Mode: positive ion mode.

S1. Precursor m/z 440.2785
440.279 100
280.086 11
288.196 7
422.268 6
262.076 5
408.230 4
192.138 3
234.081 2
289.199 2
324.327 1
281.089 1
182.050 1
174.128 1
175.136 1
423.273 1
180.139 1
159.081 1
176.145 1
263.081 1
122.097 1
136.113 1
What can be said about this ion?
Neutral losses: H2O to 422.268. Tentative composition C27H38NO4+. A better scan would help confirm this. RT 568 s.

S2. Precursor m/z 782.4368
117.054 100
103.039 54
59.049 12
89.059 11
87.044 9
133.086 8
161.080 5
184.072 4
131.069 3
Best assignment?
Assigned ions: 133.086 C6H13O3+, 117.054 C5H9O3+, 103.039 C4H7O3+, 89.059 C4H9O2+, 87.044 C4H7O2+, 59.049 C3H7O+. [M+NH4]+ of C33H64O19; best candidate, uncertain: COC(=O)COCCOCCOCCOCCOCCOCCOCCOCCOCCOCCOCCOCCOCCOCCOCC(=O)O. Confidence 0.65. RT 562 s.
Candidates for C33H64O19 [M+NH4]+, with the chance of each: COC(=O)COCCOCCOCCOCCOCCOCCOCCOCCOCCOCCOCCOCCOCCOCCOCC(=O)O (65%); something else (35%)

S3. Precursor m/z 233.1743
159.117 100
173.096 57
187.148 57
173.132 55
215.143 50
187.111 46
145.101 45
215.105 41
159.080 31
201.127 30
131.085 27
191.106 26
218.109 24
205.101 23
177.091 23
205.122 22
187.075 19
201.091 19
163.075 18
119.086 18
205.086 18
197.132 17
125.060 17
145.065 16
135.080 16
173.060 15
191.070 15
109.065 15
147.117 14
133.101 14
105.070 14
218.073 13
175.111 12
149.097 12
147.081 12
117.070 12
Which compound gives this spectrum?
Unassigned. RT 564 s.

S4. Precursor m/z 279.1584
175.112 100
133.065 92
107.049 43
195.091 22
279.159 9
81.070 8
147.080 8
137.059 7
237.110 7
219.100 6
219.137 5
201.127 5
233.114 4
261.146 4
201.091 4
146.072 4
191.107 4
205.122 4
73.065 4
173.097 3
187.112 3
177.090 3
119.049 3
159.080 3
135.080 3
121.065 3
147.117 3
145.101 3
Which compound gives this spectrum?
Assigned ions: 175.112 C12H15O+, 133.065 C9H9O+, 107.049 C7H7O+, 81.070 C6H9+. Ion C16H23O4+, likely [M+H]+ of C16H22O4; structure open. Confidence 0.86. RT 571 s.

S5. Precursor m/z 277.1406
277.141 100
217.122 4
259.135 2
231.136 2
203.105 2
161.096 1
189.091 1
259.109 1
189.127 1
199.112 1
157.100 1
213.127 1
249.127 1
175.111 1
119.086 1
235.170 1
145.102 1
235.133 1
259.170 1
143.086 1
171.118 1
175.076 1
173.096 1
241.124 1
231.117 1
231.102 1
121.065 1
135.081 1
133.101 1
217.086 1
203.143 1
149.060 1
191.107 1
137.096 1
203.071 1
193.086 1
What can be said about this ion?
Neutral losses: CH2O2 to 231.136. Tentative composition C14H22NaO4+. A better scan would help confirm this. Confidence 0.75. RT 577 s.

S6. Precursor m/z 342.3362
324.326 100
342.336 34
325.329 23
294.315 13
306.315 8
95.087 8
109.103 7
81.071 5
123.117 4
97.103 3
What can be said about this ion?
Neutral losses: H2O to 324.326. Tentative composition C21H44NO2+. A better scan would help confirm this. Confidence 0.84. RT 573 s.

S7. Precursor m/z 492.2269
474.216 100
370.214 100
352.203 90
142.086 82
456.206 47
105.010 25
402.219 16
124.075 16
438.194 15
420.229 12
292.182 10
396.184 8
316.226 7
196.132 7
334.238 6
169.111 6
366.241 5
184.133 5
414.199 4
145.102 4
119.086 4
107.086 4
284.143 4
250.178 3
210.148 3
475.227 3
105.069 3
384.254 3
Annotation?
Neutral losses: H2O to 474.216, 2 H2O to 456.206, 3 H2O to 438.194. Low-mass fragments fit 142.086 C7H12NO2+, 124.075 C7H10NO+. RT 565 s.

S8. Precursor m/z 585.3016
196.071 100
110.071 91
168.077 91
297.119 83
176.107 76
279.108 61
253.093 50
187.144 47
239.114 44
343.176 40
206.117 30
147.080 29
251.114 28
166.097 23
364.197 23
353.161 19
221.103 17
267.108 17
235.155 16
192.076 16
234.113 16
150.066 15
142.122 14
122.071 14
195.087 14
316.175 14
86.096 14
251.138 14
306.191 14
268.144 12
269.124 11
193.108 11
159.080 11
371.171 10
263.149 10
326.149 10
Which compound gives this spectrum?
Main product ions: 196.071 C8H10N3O3+, 110.071 C5H8N3+. Ion C29H41N6O7+, likely [M+H]+ of C29H40N6O7; structure open. Likely class: Peptidomimetics. Confidence 0.85. RT 564 s.

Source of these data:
Source given for the study: environmental samples
MS platform: Q Exactive
Preparation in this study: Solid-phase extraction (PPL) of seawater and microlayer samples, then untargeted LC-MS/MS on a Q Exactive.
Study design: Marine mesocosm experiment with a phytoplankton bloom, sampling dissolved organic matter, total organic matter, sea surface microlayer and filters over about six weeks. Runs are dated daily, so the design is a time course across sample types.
Material: total organic matter
Extract: solid-phase extraction (PPL)
Setting: seaspray mesocosm
Title: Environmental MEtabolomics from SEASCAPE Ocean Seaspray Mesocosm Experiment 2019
